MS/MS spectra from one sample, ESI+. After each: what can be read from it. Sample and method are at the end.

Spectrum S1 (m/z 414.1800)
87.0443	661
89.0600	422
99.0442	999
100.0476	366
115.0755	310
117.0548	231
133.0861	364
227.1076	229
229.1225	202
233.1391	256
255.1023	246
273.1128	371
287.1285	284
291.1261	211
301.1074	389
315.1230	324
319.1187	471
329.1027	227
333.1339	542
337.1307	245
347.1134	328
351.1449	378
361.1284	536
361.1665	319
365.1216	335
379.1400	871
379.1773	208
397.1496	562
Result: Reads as metal adduct ion. A better scan would help confirm this. Confidence 0.73. Retention 4.7 min.

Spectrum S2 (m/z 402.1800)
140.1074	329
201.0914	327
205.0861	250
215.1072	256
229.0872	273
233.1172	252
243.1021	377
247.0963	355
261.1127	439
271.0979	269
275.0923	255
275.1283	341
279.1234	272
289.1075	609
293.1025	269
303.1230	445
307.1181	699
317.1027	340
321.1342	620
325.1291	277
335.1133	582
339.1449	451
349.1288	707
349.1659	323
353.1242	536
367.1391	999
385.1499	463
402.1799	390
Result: Probably not a sample metabolite as such: calcium adduct ion, CaC17H32NO7+. Confidence 0.85. Retention 4.7 min.

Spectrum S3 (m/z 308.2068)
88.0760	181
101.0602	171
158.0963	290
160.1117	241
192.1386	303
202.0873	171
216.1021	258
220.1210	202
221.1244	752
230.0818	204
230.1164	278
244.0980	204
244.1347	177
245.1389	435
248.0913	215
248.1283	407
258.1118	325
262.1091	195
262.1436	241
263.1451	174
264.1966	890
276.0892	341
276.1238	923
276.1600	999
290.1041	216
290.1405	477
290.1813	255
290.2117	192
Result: Fragments with one fitting formula: 101.0602 C5H9O2+, 88.0760 C4H10NO+. Retention 4.8 min.

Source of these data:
Source given for the study: environmental samples
Mass spectrometer: Q Exactive
Setting: coral reef, Moorea
Extract: solid-phase extraction (PPL)
Material: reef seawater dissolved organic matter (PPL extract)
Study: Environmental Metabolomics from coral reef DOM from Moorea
